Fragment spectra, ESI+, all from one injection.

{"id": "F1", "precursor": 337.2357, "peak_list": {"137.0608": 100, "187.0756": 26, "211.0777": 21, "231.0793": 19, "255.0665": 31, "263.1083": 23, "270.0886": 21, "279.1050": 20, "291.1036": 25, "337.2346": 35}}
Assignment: No confident formula. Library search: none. RT = 291 s

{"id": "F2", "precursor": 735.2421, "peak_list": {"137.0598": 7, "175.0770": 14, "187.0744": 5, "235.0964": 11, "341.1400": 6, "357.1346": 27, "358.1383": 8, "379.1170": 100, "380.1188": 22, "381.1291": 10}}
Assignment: Ranked ion formulas (unconfirmed): C40H40NaO12+ (100% of fragment height). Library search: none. RT = 292 s

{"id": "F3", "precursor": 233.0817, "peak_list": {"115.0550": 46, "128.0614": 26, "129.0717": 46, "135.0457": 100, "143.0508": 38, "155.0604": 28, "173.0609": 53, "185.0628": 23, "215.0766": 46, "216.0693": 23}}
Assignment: Mass differences fit C2H4O2 to 173.0609. Ion formula C13H13O4+; adduct and structure open. A better scan would help confirm this. RT = 293 s

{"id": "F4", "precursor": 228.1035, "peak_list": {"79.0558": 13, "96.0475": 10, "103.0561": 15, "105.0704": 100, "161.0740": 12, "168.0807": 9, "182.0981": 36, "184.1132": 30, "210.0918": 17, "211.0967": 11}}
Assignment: Mass differences fit CO2 to 184.1132, CH2O2 to 182.0981. Ion C14H14NO2+, likely [M+H]+ of C14H13NO2; structure open. RT = 300 s

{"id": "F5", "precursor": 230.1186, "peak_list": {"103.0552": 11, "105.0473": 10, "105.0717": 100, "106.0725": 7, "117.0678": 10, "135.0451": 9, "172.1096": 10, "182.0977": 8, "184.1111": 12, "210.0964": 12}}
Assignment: Tentative composition C14H16NO2+. The call may need more than this one scan. RT = 301 s

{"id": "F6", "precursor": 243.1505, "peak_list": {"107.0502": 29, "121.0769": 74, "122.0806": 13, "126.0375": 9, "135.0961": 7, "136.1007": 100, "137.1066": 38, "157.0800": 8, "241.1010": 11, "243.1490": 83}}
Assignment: Ion C15H19N2O+, likely [M+H]+ of C15H18N2O; structure open. A better scan would help confirm this. RT = 301 s

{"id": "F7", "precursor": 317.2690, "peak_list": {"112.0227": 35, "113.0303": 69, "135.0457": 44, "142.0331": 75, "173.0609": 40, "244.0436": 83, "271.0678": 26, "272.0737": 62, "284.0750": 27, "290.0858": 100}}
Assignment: No confident formula. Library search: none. RT = 302 s

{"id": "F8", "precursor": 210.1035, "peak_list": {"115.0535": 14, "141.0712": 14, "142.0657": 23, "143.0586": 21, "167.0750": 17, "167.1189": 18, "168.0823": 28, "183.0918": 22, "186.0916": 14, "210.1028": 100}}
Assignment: Tentative composition C13H12N3+. RT = 305 s

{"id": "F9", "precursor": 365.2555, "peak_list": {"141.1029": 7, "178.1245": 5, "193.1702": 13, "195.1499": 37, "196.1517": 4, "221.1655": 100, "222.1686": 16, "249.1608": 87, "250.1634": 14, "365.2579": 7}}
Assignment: Ranked ion formulas (unconfirmed): C19H33N4O3+ (73% of fragment height). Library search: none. RT = 306 s

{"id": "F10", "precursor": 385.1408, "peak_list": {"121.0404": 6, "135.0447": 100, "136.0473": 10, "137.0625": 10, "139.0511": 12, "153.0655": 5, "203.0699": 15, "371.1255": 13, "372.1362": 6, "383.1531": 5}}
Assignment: Tentative composition C20H21N2O6+. RT = 306 s.
Structure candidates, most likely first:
- 29% N,N'-bis(1,3-benzodioxol-5-ylmethyl)butanediamide, O=C(CCC(=O)NCc1ccc2c(c1)OCO2)NCc1ccc2c(c1)OCO2 as [M+H]+
- 3% Cc1cc(=O)oc2cc(OCC(=O)NCc3ccc4c(c3)OCO4)ccc12 as [M+NH4]+
- 68% other

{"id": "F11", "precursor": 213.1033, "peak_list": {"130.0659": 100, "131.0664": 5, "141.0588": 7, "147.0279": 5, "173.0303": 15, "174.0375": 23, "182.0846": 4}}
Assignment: Tentative composition C13H13N2O+. RT = 307 s

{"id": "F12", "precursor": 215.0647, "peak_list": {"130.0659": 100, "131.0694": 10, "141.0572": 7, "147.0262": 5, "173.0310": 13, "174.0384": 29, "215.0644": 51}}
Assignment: [M+H]+ of C12H10N2S; best candidate, uncertain: 4-(1H-indol-3-yl)-2-methyl-1,3-thiazole, Cc1nc(-c2c[nH]c3ccccc23)cs1. Class: Indoles and derivatives. RT = 308 s.
Structure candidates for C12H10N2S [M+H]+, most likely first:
- 56% 4-(1H-indol-3-yl)-2-methyl-1,3-thiazole, Cc1nc(-c2c[nH]c3ccccc23)cs1
- 44% other

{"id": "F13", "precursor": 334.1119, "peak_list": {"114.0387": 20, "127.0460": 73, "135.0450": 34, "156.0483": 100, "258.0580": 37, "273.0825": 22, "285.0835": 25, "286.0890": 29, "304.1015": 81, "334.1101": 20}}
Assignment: Mass differences fit CH2O to 304.1015. Tentative composition C17H20NO4S+. RT = 309 s

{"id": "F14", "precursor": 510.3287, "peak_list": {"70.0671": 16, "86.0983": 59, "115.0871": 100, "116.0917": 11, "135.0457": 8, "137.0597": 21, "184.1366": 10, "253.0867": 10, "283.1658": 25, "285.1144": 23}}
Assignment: Tentative composition C25H44N5O6+. The call may need more than this one scan. RT = 313 s.
Structure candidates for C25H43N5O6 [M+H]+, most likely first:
- 42% CC(C)C(N)C(=O)NC(C(=O)NC(C(=O)N1CCCC1C(=O)N1CCCC1C(=O)O)C(C)C)C(C)C
- 58% other

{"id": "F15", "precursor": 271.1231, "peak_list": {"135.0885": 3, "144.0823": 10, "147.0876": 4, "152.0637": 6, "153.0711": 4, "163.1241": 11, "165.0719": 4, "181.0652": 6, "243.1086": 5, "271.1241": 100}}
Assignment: Small ions: 163.1241 C10H15N2+, 144.0823 C10H10N+. No confident formula. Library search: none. RT = 316 s

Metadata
Source given for the study: food metagenome
Mass spectrometer: maXis
Sample metadata: extract: ethanol-water (9:1); food category: food_source_plant; material: Sesame_oil; setting: liquid; method: C18 reverse phase UHPLC, ESI positive, Bruker maXis impact HD
Dataset: GFOP - Food - Beverage - Data set 1
Keywords: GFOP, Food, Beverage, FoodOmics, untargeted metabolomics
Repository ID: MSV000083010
